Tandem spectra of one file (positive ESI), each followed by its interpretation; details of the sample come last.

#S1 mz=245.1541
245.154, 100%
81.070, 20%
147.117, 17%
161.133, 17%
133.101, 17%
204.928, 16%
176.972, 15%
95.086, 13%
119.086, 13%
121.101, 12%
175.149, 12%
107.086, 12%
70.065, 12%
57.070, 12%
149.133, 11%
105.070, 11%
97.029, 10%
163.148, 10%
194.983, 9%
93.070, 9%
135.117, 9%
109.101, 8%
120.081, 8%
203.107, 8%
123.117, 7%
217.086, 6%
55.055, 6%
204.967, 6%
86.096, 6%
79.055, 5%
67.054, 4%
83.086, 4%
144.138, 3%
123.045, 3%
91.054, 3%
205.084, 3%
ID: Mass differences fit C3H6 to 203.107. Fragments with one fitting formula: 163.148 C12H19+, 161.133 C12H17+, 149.133 C11H17+, 147.117 C11H15+, 135.117 C10H15+, 133.101 C10H13+, 123.117 C9H15+, 123.045 C7H7O2+, 119.086 C9H11+, 109.101 C8H13+, 107.086 C8H11+, 105.070 C8H9+, 97.029 C5H5O2+, 95.086 C7H11+, 93.070 C7H9+, 91.054 C7H7+, 86.096 C5H12N+, 83.086 C6H11+, 81.070 C6H9+, 79.055 C6H7+, 70.065 C4H8N+, 67.054 C5H7+, 57.070 C4H9+, 55.055 C4H7+. Often a marker: 91.054 (benzyl or tropylium), 86.096 (leucine or isoleucine immonium), 70.065 (proline immonium); isomers are possible. Eluted at 152 s.

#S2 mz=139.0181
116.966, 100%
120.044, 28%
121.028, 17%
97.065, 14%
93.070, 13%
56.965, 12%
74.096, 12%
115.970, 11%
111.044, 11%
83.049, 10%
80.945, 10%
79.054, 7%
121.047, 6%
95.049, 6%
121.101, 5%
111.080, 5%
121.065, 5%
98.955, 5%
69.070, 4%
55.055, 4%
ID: No annotation. Eluted at 152 s.

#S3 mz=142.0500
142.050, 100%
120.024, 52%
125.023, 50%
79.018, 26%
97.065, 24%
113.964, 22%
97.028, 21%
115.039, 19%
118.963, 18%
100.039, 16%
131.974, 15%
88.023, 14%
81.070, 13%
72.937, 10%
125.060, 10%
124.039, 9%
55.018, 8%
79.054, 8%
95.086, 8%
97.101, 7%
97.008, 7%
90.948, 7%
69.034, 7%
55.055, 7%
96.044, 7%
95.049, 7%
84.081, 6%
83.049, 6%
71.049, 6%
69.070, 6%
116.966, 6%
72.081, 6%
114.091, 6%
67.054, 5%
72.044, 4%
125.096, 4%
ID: Best ion formula, uncertain: C6H8NO3+. A better scan would help confirm this. Eluted at 153 s.

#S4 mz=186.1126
81.070, 100% [C6H9+]
121.101, 94%
167.107, 56%
57.070, 39% [C4H9+]
102.091, 35% [C5H12NO+ (loss of C4H4O2)]
102.055, 33% [C4H8NO2+ (loss of C5H8O)]
123.117, 30%
67.054, 26% [C5H7+]
149.096, 20%
85.028, 18% [C4H5O2+]
93.070, 18% [C7H9+ (loss of C2H7NO3)]
122.105, 18%
79.054, 16% [C6H7+]
168.110, 15%
82.073, 13%
125.060, 11% [C7H9O2+ (loss of C2H7NO)]
95.086, 9% [C7H11+ (loss of C2H5NO3)]
139.112, 8%
124.120, 7%
123.080, 6% [C8H11O+ (loss of CH5NO2)]
131.086, 5%
150.100, 5%
97.065, 5% [C6H9O+ (loss of C3H7NO2)]
85.065, 5% [C5H9O+]
126.063, 4%
111.044, 4% [C6H7O2+ (loss of C3H9NO)]
ID: C9H16NO3+; most likely C9H15NO3 as [M+H]+. No structure assigned. A better scan would help confirm this. (p = 0.77). Eluted at 153 s.
Structure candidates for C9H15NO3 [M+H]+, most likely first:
  CC(=O)CC(=O)NC(=O)CC(C)C (in silico), p=0.06
  2-methyl-N-(3-oxobutanoyl)butanamide, CCC(C)C(=O)NC(=O)CC(C)=O, p=0.05
  N-(3-oxobutanoyl)pentanamide, CCCCC(=O)NC(=O)CC(C)=O, p=0.04
  none of these, p=0.85

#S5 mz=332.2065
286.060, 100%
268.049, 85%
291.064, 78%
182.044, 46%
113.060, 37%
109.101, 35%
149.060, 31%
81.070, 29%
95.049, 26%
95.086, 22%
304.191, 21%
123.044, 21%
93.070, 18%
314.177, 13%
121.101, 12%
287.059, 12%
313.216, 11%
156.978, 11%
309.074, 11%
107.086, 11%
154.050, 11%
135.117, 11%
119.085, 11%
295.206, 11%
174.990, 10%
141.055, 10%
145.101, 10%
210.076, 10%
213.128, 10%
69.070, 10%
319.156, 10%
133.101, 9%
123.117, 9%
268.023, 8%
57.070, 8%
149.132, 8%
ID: Best ion formula, uncertain: C16H30NO6+. A better scan would help confirm this. Eluted at 154 s.

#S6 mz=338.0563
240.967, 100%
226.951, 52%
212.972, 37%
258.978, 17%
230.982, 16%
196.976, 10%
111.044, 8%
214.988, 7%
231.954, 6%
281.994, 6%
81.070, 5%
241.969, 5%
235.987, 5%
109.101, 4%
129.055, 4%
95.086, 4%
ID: Likely inorganic or metal-containing ion. (p = 0.80). Eluted at 155 s.

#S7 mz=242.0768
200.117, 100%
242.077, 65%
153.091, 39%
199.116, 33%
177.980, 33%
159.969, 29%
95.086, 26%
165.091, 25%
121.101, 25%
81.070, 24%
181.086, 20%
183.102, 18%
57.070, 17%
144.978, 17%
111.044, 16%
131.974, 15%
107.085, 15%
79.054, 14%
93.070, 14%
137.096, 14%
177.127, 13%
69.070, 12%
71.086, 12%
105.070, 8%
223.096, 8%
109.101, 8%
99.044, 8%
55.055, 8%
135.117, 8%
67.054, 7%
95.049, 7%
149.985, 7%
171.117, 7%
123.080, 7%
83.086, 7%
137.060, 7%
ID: Best ion formula, uncertain: C9H12N3O5+. Possibly formed in the source. Eluted at 155 s.

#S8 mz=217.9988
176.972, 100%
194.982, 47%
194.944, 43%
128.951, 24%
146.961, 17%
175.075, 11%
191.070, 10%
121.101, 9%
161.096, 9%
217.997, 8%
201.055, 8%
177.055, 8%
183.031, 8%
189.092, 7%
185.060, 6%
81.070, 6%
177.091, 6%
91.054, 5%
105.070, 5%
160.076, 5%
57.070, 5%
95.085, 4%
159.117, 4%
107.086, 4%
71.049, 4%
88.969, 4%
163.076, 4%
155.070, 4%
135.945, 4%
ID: Likely iron adduct ion: FeC5H10N2O4+. (p = 0.85). Eluted at 157 s.

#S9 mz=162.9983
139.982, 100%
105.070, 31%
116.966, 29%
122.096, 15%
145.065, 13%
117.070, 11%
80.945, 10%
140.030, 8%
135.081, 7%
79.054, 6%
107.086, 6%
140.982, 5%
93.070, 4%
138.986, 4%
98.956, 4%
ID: Likely inorganic or metal-containing ion. A better scan would help confirm this. (p = 0.78). Eluted at 157 s.

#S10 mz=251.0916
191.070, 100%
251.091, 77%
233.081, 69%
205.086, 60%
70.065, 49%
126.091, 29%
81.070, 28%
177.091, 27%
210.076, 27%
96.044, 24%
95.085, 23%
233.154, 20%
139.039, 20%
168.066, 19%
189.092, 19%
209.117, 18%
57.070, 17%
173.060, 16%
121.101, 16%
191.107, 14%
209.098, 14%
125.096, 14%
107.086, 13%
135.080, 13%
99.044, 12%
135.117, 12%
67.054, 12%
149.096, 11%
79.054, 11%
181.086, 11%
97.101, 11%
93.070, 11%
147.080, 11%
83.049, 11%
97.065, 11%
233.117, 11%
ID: Mass differences fit H2O to 233.081, CH2O2 to 205.086, C2H4O2 to 191.070, C2H2O3 to 177.091. Fragments with one fitting formula: 149.096 C10H13O+, 147.080 C10H11O+, 139.039 C7H7O3+, 135.080 C9H11O+, 125.096 C8H13O+, 107.086 C8H11+, 99.044 C5H7O2+, 97.101 C7H13+, 97.065 C6H9O+, 96.044 C5H6NO+, 95.085 C7H11+, 93.070 C7H9+, 83.049 C5H7O+, 81.070 C6H9+, 79.054 C6H7+, 70.065 C4H8N+, 67.054 C5H7+, 57.070 C4H9+. Often a marker: 70.065 (proline immonium); isomers are possible. Eluted at 158 s.

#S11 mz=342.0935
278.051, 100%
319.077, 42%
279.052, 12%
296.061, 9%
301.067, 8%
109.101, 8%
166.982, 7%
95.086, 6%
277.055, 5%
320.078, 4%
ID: Fragments with one fitting formula: 109.101 C8H13+, 95.086 C7H11+. Eluted at 161 s.

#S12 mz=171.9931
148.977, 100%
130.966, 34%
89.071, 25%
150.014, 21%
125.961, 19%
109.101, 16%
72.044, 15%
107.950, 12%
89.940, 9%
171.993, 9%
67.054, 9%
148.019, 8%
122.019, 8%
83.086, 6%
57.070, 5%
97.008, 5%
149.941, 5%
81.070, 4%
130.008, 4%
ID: Likely inorganic or metal-containing ion. (p = 0.80). Eluted at 161 s.

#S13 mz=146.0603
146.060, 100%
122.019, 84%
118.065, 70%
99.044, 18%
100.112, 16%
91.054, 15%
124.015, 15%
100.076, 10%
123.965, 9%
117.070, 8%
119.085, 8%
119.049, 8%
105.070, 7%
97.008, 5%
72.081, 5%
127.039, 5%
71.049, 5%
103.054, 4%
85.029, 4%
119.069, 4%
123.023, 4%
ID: Best ion formula, uncertain: C9H8NO+. Eluted at 162 s.

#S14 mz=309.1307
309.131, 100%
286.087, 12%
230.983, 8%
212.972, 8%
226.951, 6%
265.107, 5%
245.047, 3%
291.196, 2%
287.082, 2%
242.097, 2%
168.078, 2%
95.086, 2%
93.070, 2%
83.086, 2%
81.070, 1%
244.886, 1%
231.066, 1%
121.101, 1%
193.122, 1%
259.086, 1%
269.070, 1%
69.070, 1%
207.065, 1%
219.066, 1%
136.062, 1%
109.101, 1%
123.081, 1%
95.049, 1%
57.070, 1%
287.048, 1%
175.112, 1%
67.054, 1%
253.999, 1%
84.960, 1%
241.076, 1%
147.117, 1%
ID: Best ion formula, uncertain: C14H22NaO6+. This ion alone may not settle the call. Eluted at 162 s.

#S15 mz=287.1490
113.060, 100% [C6H9O2+]
165.055, 24%
69.034, 7% [C4H5O+]
269.082, 5%
ID: [M+H]+ of C14H22O6; best candidate, uncertain: C=C(C)C(=O)OCCOCCOCCOC(=O)C(=C)C. Likely class: Carboxylic acids and derivatives. (p = 0.69). Eluted at 162 s.
Structure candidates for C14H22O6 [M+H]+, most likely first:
  C=C(C)C(=O)OCCOCCOCCOC(=O)C(=C)C, p=0.69
  none of these, p=0.31

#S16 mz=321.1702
321.168, 100% [C18H25O5+ (precursor)]
257.081, 97%
303.159, 79% [C18H23O4+ (loss of H2O)]
256.909, 70%
163.112, 65% [C11H15O+]
280.045, 62%
285.148, 50% [C18H21O3+ (loss of 2 H2O)]
181.123, 44% [C11H17O2+]
274.920, 40%
95.049, 38% [C6H7O+]
239.070, 35%
145.101, 35% [C11H13+]
123.044, 34% [C7H7O2+]
97.101, 34% [C7H13+]
121.101, 30%
228.913, 30%
81.070, 30% [C6H9+]
263.237, 30%
298.056, 29%
276.074, 28%
257.153, 28% [C17H21O2+ (loss of CH2O2 + H2O)]
267.139, 27% [C18H19O2+ (loss of 3 H2O)]
95.086, 26% [C7H11+]
245.226, 25%
246.924, 25%
141.055, 25% [C7H9O3+]
275.040, 23%
69.070, 20% [C5H9+]
107.085, 18% [C8H11+]
119.086, 12% [C9H11+]
302.147, 12%
161.097, 12% [C11H13O+]
175.112, 12% [C12H15O+]
218.929, 12%
105.070, 11% [C8H9+]
109.102, 11% [C8H13+]
ID: C18H25O5+; most likely C18H24O5 as [M+H]+. No structure assigned. (p = 0.85). Eluted at 163 s.

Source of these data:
Acquired on: Q Exactive
Study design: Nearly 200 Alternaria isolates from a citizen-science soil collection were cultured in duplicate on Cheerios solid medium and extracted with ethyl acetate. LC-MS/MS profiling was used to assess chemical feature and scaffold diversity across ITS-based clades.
Run type: blank
Method: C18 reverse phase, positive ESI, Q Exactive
Study: Chemical and Genetic Fungal Diversity
